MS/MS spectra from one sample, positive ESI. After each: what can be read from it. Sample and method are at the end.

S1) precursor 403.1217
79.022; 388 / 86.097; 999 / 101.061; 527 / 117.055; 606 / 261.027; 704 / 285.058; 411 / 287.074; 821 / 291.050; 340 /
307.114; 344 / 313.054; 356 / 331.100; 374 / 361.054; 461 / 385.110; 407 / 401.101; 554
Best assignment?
Low-mass fragments fit 117.055 C5H9O3+, 101.061 C5H9O2+, 86.097 C5H12N+. Elutes at 2.7 min.

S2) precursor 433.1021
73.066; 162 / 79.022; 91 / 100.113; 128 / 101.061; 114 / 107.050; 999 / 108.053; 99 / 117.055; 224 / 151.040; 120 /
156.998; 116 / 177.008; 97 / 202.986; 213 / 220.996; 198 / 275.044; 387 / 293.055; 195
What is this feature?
Tentative formulas, best first: C15H21N4O9S+ (score 0.20, explains 96%). Low-mass fragments fit 117.055 C5H9O3+, 107.050 C7H7O+, 101.061 C5H9O2+, 100.113 C6H14N+, 73.066 C4H9O+. Elutes at 2.7 min.

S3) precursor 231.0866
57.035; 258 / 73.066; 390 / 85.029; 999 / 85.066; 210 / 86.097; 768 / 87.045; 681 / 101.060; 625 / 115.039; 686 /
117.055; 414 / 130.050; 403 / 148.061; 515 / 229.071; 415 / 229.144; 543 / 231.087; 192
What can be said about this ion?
Precursor loses C6H10O4 to 85.029. Low-mass fragments fit 117.055 C5H9O3+, 115.039 C5H7O3+, 101.060 C5H9O2+, 87.045 C4H7O2+, 85.066 C5H9O+, 85.029 C4H5O2+, 73.066 C4H9O+. Elutes at 2.7 min.

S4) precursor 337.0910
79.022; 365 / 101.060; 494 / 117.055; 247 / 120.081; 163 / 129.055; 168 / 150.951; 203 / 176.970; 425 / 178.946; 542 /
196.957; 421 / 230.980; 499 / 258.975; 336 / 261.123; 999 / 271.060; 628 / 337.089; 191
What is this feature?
Likely calcium adduct ion: CaC14H21N2O3S+. (p = 0.57). Elutes at 2.7 min.

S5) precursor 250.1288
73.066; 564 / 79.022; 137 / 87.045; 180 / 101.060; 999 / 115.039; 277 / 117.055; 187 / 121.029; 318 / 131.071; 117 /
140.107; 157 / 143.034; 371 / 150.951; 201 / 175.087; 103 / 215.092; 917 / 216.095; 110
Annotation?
Ion C10H20NO6+, likely [M+NH4]+ of C10H16O6; structure open. (p = 0.78). Elutes at 2.7 min.
Annotated peaks: m/z 73.066 C4H9O+; m/z 87.045 C4H7O2+; m/z 101.060 C5H9O2+; m/z 115.039 C5H7O3+; m/z 117.055 C5H9O3+; m/z 121.029 C7H5O2+; m/z 131.071 C6H11O3+; m/z 215.092 C10H15O5+ (loss of H2O + NH3)

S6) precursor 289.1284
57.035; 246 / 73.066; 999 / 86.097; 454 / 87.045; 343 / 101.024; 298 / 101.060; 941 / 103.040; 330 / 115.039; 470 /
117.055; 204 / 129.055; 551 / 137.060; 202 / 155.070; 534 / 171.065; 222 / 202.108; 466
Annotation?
Low-mass fragments fit 129.055 C6H9O3+, 117.055 C5H9O3+, 115.039 C5H7O3+, 103.040 C4H7O3+, 101.060 C5H9O2+, 101.024 C4H5O3+, 87.045 C4H7O2+, 86.097 C5H12N+, 73.066 C4H9O+. Elutes at 2.7 min.

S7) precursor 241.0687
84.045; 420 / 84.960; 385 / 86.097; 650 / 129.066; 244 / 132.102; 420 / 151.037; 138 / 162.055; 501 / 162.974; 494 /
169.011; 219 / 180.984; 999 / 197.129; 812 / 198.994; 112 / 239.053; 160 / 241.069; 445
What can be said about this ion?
Low-mass fragments fit 129.066 C5H9N2O2+, 84.045 C4H6NO+. Elutes at 2.7 min.

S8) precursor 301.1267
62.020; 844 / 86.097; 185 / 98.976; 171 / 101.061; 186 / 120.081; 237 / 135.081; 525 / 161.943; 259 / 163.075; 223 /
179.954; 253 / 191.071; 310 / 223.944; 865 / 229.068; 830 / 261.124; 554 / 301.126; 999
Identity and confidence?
Low-mass fragments fit 135.081 C9H11O+, 120.081 C8H10N+, 101.061 C5H9O2+, 86.097 C5H12N+. Elutes at 2.8 min.

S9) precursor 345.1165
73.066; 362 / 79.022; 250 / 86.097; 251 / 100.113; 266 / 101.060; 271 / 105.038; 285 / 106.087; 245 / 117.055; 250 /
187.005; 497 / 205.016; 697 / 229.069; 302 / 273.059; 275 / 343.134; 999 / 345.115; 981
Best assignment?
Low-mass fragments fit 117.055 C5H9O3+, 106.087 C4H12NO2+, 101.060 C5H9O2+, 100.113 C6H14N+, 86.097 C5H12N+, 73.066 C4H9O+. Elutes at 2.8 min.

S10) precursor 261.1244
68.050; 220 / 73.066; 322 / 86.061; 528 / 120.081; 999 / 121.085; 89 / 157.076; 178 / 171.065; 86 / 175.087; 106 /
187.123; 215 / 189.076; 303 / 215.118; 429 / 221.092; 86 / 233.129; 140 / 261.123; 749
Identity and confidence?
Ion C14H17N2O3+, likely [M+H]+ of C14H16N2O3; structure open. (p = 0.74). Elutes at 2.8 min.
Annotated peaks: m/z 68.050 C4H6N+; m/z 73.066 C4H9O+; m/z 86.061 C4H8NO+; m/z 120.081 C8H10N+; m/z 157.076 C10H9N2+; m/z 175.087 C10H11N2O+ (loss of C4H6O2); m/z 187.123 C12H15N2+ (loss of C2H2O3); m/z 215.118 C13H15N2O+ (loss of CH2O2); m/z 221.092 C11H13N2O3+ (loss of C3H4); m/z 233.129 C13H17N2O2+ (loss of CO); m/z 261.123 precursor

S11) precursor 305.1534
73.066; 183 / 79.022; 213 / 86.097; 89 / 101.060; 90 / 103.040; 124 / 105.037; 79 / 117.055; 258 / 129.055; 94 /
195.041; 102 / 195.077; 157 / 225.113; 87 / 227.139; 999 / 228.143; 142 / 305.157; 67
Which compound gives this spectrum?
Tentative formulas, best first: C13H25N2O4S+ (score 0.17, explains 83%). Low-mass fragments fit 129.055 C6H9O3+, 117.055 C5H9O3+, 103.040 C4H7O3+, 101.060 C5H9O2+, 86.097 C5H12N+, 73.066 C4H9O+. Elutes at 2.8 min.

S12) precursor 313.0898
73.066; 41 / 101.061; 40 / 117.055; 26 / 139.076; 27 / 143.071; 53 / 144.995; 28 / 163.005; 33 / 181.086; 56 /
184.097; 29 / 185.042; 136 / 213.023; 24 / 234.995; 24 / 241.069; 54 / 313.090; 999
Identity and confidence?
Ion C12H18NaO8+, likely [M+Na]+ of C12H18O8; structure open. Another ion of the same compound would help confirm this. (p = 0.70). Elutes at 2.8 min.
Annotated peaks: m/z 73.066 C4H9O+; m/z 101.061 C5H9O2+; m/z 117.055 C5H9O3+; m/z 139.076 C8H11O2+; m/z 143.071 C7H11O3+; m/z 181.086 C10H13O3+; m/z 185.042 C6H10NaO5+; m/z 241.069 C9H14NaO6+ (loss of C3H4O2); m/z 313.090 precursor

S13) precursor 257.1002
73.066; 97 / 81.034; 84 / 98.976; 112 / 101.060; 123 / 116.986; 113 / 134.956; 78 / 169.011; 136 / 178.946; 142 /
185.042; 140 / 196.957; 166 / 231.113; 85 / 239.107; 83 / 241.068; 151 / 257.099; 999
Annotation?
Low-mass fragments fit 101.060 C5H9O2+, 81.034 C5H5O+, 73.066 C4H9O+. Elutes at 2.8 min.

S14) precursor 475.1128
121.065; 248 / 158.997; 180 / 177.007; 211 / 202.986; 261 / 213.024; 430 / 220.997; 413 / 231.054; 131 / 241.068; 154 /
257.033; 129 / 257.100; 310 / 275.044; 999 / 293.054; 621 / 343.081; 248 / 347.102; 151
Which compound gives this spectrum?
Likely iron adduct ion: FeC16H27N4O9+. (p = 0.53). Elutes at 2.8 min.

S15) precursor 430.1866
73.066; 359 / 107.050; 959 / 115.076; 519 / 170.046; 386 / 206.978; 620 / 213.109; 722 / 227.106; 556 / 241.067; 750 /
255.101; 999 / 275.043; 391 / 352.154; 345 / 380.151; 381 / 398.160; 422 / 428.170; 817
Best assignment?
Reads as metal adduct ion. (p = 0.55). Elutes at 2.8 min.

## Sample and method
Organism or sample type: Fusarium fujikuroi
Instrument: Q Exactive
Study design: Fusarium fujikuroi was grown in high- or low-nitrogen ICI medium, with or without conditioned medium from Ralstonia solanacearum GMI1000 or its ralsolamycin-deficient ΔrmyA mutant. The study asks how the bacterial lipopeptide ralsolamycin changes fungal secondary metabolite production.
Sample: material: culture extract; medium: low-nitrogen ICI medium (6 mM NH4NO3); treatment: conditioned medium of R. solanacearum ΔrmyA mutant (no ralsolamycin)
Dataset: Fusarium
MassIVE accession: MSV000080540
